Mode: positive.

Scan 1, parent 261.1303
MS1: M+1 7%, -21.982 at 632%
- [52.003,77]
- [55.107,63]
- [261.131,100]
Composition C10H22NaO6+; not identified further. Another ion of the same compound would help confirm this. Some main peaks are unassigned, so the spectrum may be mixed. Eluted at 7.8 min. Energy setting: 50.

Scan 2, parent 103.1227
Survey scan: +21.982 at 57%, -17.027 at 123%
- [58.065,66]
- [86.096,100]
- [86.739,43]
Likely formula C5H14N2 ([M+H]+, ion C5H15N2+). Likely class: Organonitrogen compounds. Eluted at 7.8 min. Energy setting: 50.
Peak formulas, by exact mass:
58.065 = C3H8N+ (loss of C2H7N)
86.096 = C5H12N+ (loss of NH3)
Possible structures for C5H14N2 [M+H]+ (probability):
Dimethylaminopropylamine, CN(C)CCCN (33%)
N'-ethylpropane-1,3-diamine, CCNCCCN (4%)
not listed (63%)

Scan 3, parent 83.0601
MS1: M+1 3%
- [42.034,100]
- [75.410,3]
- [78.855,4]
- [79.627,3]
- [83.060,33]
Composition C4H7N2+; not identified further. This scan alone may not settle the call. Eluted at 7.8 min. Energy setting: 50.
Peak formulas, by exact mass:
42.034 = C2H4N+ (loss of C2H3N)
83.060 = C4H7N2+ precursor

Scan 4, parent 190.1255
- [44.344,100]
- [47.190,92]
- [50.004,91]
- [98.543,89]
Composition C9H20NOS+; not identified further. This scan alone may not settle the call. Some main peaks are unassigned, so the spectrum may be mixed. Eluted at 7.8 min. Energy setting: 50.

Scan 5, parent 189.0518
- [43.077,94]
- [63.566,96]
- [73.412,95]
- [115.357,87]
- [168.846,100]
Ion formula probably C6H14KO4+. Another ion of the same compound would help confirm this. Some main peaks are unassigned, so the spectrum may be mixed. The spectrum may be mixed. Eluted at 7.8 min. Energy setting: 50.

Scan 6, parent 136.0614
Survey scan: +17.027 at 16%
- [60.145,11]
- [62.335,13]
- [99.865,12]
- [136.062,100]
Composition C5H6N5+; not identified further. This scan alone may not settle the call. Eluted at 7.8 min. Energy setting: 50.

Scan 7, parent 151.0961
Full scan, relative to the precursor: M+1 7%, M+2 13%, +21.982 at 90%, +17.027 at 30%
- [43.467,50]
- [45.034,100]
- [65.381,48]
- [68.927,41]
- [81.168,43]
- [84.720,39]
Composition C6H15O4+; not identified further. Some main peaks are unassigned, so the spectrum may be mixed. Eluted at 7.8 min. Energy setting: 50.

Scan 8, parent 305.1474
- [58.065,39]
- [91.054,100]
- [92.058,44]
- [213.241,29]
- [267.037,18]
Formula: undetermined. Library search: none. The spectrum may be mixed. Eluted at 7.8 min. Energy setting: 50.

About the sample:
Acquired on: Thermo Orbitrap Exploris 240
Sample metadata: run type: blank
Project: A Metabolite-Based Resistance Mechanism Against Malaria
